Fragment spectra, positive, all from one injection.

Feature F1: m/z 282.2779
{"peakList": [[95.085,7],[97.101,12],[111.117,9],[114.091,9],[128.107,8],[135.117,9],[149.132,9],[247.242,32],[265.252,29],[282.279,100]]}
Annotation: Tentatively the lipid FA 18:1 amide (C18H35NO, [M+H]+). Confidence 0.53. RT = 9.5 min.
Fragment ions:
- 282.279: C18H36NO+ (precursor)
- 265.252: C18H33O+ (NH3 lost)
- 247.242: C18H31+ (H2O + NH3 lost)
- 149.132: C11H17+ (C7H19NO lost)
- 135.117: C10H15+ (C8H21NO lost)
- 128.107: C7H14NO+ (C11H22 lost)
- 114.091: C6H12NO+ (C12H24 lost)
- 111.117: C8H15+ (C10H21NO lost)
- 97.101: C7H13+ (C11H23NO lost)
- 95.085: C7H11+ (C11H25NO lost)

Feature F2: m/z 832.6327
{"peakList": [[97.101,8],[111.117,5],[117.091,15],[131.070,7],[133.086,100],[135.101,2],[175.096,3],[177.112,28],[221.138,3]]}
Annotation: Tentatively CCCCCCCCCCCCCCCCOCCOCCOCCOCCOCCOCCOCCOCCOCCOCCOCCOCCOCCO or a related isomer (C42H86O14, [M+NH4]+). Class: Organooxygen compounds. Confidence 0.56. RT = 9.5 min.
Fragment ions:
- 177.112: C8H17O4+
- 133.086: C6H13O3+
- 131.070: C6H11O3+
- 117.091: C6H13O2+
- 111.117: C8H15+
- 97.101: C7H13+
Possible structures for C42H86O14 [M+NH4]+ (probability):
- CCCCCCCCCCCCCCCCOCCOCCOCCOCCOCCOCCOCCOCCOCCOCCOCCOCCOCCO, p=56%
- other, p=44%

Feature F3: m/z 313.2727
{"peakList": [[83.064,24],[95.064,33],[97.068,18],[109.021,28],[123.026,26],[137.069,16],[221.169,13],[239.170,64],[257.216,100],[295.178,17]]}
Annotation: Best ion formula, uncertain: C19H37O3+. This scan alone may not settle the call. Much of the strong signal is not assigned to this ion. RT = 9.7 min

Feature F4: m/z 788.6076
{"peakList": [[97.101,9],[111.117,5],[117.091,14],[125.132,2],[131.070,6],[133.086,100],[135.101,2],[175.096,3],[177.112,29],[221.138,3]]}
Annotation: Tentatively CCCCCCCCCCCCCCCCOCCOCCOCCOCCOCCOCCOCCOCCOCCOCCOCCOCCO or a related isomer (C40H82O13, [M+NH4]+). Class: Organooxygen compounds. Confidence 0.58. RT = 9.7 min.
Fragment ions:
- 177.112: C8H17O4+
- 133.086: C6H13O3+
- 131.070: C6H11O3+
- 117.091: C6H13O2+
- 111.117: C8H15+
- 97.101: C7H13+
Possible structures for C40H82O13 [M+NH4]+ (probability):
- CCCCCCCCCCCCCCCCOCCOCCOCCOCCOCCOCCOCCOCCOCCOCCOCCOCCO, p=58%
- CCCCCCCCC(CCCCCC)COCCOCCOCCOCCOCCOCCOCCOCCOCCOCCOCCOCCO, p=4%
- other, p=38%

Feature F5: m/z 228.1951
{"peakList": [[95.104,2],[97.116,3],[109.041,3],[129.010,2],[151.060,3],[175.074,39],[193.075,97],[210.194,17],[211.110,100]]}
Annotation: Best ion formula, uncertain: C13H26NO2+. This scan alone may not settle the call. Much of the strong signal is not assigned to this ion. RT = 9.7 min

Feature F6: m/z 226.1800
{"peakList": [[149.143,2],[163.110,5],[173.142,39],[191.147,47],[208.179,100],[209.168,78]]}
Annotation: Ion formula C13H24NO2+; adduct and structure open. This scan alone may not settle the call. Much of the strong signal is not assigned to this ion. RT = 9.8 min

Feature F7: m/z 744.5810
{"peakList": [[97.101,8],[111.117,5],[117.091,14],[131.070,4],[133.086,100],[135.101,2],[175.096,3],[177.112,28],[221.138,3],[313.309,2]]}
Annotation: Tentatively CCCCCCCCCCCCCCCCOCCOCCOCCOCCOCCOCCOCCOCCOCCOCCOCCO or a related isomer (C38H78O12, [M+NH4]+). Class: Organooxygen compounds. Confidence 0.62. RT = 9.8 min.
Fragment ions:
- 177.112: C8H17O4+
- 133.086: C6H13O3+
- 131.070: C6H11O3+
- 117.091: C6H13O2+
- 111.117: C8H15+
- 97.101: C7H13+
Possible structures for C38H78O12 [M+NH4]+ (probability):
- CCCCCCCCCCCCCCCCOCCOCCOCCOCCOCCOCCOCCOCCOCCOCCOCCO, p=62%
- other, p=38%

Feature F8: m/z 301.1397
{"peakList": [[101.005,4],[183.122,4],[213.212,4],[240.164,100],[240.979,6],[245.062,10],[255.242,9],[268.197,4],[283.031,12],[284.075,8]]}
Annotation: Ion formula C16H22NaO4+; adduct and structure open. This ion alone may not settle the call. RT = 9.8 min

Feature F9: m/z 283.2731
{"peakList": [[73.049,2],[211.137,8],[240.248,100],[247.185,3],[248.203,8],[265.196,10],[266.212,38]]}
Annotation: Best ion formula, uncertain: C17H35N2O+. This scan alone may not settle the call. Much of the strong signal is not assigned to this ion. RT = 9.9 min

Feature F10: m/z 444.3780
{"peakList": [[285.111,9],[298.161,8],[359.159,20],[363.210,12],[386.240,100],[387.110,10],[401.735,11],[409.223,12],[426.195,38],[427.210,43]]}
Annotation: Best ion formula, uncertain: C24H50N3O4+. This scan alone may not settle the call. Much of the strong signal is not assigned to this ion. RT = 9.9 min

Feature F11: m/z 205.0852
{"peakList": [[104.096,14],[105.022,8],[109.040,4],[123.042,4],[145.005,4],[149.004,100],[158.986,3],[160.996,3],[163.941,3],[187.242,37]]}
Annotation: Best ion formula, uncertain: C12H13O3+. This scan alone may not settle the call. Much of the strong signal is not assigned to this ion. RT = 9.9 min

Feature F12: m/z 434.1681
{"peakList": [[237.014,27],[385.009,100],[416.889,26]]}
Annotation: Best ion formula, uncertain: C22H26F2N3O2S+. This scan alone may not settle the call. Much of the strong signal is not assigned to this ion. RT = 10.0 min

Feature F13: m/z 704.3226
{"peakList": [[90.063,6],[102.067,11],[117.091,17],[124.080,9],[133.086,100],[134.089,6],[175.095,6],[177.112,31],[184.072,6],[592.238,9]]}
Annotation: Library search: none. No confident formula. Fragments with one fitting formula: 133.086 C6H13O3+, 117.091 C6H13O2+. Possible markers: 133.086 (polyethylene glycol unit). RT = 10.1 min

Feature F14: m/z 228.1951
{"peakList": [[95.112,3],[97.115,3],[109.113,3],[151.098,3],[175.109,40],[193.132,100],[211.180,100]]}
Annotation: Ion formula C13H26NO2+; adduct and structure open. This scan alone may not settle the call. Much of the strong signal is not assigned to this ion. RT = 10.3 min

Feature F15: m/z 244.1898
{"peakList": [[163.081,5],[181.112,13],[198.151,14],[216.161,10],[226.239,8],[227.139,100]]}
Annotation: Ion formula C13H26NO3+; adduct and structure open. This scan alone may not settle the call. Much of the strong signal is not assigned to this ion. RT = 10.3 min

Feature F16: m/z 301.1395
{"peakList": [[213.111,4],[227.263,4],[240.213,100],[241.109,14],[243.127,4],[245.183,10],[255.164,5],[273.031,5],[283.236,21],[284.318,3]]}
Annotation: Ion formula C16H22NaO4+; adduct and structure open. This ion alone may not settle the call. RT = 10.3 min

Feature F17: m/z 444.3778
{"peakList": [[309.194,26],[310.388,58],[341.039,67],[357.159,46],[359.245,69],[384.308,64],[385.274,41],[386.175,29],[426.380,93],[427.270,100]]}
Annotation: Reads as siloxane background ion. This scan alone may not settle the call. Confidence 0.93. RT = 10.4 min

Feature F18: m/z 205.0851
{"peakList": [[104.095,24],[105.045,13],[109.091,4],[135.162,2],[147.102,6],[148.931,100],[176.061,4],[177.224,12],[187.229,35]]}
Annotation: Best ion formula, uncertain: C12H13O3+. This scan alone may not settle the call. Much of the strong signal is not assigned to this ion. RT = 10.4 min

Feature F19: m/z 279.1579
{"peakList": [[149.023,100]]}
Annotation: Likely formula C16H22O4 ([M+H]+, ion C16H23O4+). Class: Benzene and substituted derivatives. Confidence 0.78. RT = 10.4 min.
Fragment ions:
- 149.023: C8H5O3+ (C8H18O lost)
Possible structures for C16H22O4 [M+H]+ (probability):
- Dibutyl phthalate, CCCCOC(=O)c1ccccc1C(=O)OCCCC, p=27%
- Diisobutyl phthalate, CC(C)COC(=O)c1ccccc1C(=O)OCC(C)C, p=7%
- Octyl hydrogen phthalate, CCCCCCCCOC(=O)c1ccccc1C(=O)O, p=7%
- other, p=59%

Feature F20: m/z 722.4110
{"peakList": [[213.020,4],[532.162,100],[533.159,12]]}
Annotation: Best ion formula, uncertain: C42H57N3NaO6+. This scan alone may not settle the call. Much of the strong signal is not assigned to this ion. RT = 10.5 min

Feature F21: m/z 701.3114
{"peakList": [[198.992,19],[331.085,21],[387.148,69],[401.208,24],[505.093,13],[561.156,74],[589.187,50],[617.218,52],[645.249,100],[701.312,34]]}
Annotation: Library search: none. Formula candidates: C41H47ClFN2O5+ (score 0.84, explains 100%). Top candidate: [M+H]+ of C41H46ClFN2O5. Under C41H47ClFN2O5+: fragment formulas: 645.249 C37H39ClFN2O5+, 617.218 C35H35ClFN2O5+, 589.187 C33H31ClFN2O5+, 561.156 C31H27ClFN2O5+, 505.093 C27H19ClFN2O5+, 401.208 C21H34ClO5+, 198.992 C4H5ClFN2O4+. Precursor loses C4H8 to 645.249. RT = 10.6 min

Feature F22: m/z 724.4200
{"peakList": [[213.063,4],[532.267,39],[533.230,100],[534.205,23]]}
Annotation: Best ion formula, uncertain: C42H57N3NaO6+. The selected precursor is its M+2 isotope peak. Confidence 0.56. RT = 10.6 min

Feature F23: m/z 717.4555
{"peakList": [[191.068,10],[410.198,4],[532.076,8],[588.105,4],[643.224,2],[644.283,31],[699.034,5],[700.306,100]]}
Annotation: Best ion formula, uncertain: C42H61N4O6+. This scan alone may not settle the call. Much of the strong signal is not assigned to this ion. RT = 10.6 min

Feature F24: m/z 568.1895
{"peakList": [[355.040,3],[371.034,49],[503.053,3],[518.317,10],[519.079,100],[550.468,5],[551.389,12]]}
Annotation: Reads as siloxane background ion. This scan alone may not settle the call. Confidence 0.93. RT = 11.1 min

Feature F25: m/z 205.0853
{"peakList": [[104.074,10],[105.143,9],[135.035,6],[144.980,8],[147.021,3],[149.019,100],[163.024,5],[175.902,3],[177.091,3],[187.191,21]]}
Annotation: Best ion formula, uncertain: C12H13O3+. May be an in-source fragment. Much of the strong signal is not assigned to this ion. RT = 11.3 min

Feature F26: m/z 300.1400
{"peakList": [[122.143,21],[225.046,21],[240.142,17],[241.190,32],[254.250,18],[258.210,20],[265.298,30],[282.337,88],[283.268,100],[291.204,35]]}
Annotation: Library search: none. No confident formula. RT = 11.3 min

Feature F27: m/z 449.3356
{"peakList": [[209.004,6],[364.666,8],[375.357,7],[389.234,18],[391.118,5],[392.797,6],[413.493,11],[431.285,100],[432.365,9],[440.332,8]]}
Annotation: Best ion formula, uncertain: C26H45N2O4+. This scan alone may not settle the call. Much of the strong signal is not assigned to this ion. RT = 11.5 min

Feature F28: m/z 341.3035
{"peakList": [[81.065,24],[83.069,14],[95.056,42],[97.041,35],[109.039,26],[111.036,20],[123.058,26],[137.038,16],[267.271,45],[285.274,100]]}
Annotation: Best ion formula, uncertain: C21H41O3+. This scan alone may not settle the call. Much of the strong signal is not assigned to this ion. RT = 11.7 min

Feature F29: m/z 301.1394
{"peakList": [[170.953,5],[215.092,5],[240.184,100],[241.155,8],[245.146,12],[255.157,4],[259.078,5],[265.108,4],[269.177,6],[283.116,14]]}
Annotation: Ion formula C16H22NaO4+; adduct and structure open. This ion alone may not settle the call. RT = 11.7 min

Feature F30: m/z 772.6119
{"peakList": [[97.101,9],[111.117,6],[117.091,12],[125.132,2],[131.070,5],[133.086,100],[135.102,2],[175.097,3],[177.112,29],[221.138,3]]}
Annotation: Tentatively CCCCCCCCCCCCCCCCCCOCCOCCOCCOCCOCCOCCOCCOCCOCCOCCOCCO or a related isomer (C40H82O12, [M+NH4]+). Class: Organooxygen compounds. Confidence 0.60. RT = 11.9 min.
Fragment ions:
- 177.112: C8H17O4+
- 133.086: C6H13O3+
- 131.070: C6H11O3+
- 117.091: C6H13O2+
- 111.117: C8H15+
- 97.101: C7H13+
Possible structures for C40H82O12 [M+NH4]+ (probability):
- CCCCCCCCCCCCCCCCCCOCCOCCOCCOCCOCCOCCOCCOCCOCCOCCOCCO, p=60%
- other, p=40%

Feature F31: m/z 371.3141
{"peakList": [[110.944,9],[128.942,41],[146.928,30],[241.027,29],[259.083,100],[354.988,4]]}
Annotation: Ion formula C22H43O4+; adduct and structure open. This scan alone may not settle the call. Much of the strong signal is not assigned to this ion. RT = 11.9 min

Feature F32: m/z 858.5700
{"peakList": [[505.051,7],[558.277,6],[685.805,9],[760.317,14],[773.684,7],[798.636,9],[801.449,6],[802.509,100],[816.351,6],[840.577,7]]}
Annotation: Best ion formula, uncertain: C50H76N5O7+. This ion alone may not settle the call. Confidence 0.63. RT = 11.9 min.
Fragment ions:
- 802.509: C46H68N5O7+ (C4H8 lost)

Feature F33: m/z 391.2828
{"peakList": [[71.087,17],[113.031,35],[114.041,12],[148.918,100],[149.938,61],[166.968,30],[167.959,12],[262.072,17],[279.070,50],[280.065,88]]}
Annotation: Best ion formula, uncertain: C24H39O4+. This scan alone may not settle the call. Much of the strong signal is not assigned to this ion. RT = 12.0 min

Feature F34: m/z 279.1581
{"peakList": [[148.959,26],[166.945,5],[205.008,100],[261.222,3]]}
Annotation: Best ion formula, uncertain: C16H23O4+. Much of the strong signal is not assigned to this ion. RT = 12.0 min

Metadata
MS platform: LTQ Velos ETD
Method: LC-MS/MS lipidomics, positive mode
Run type: pooled QC
Project: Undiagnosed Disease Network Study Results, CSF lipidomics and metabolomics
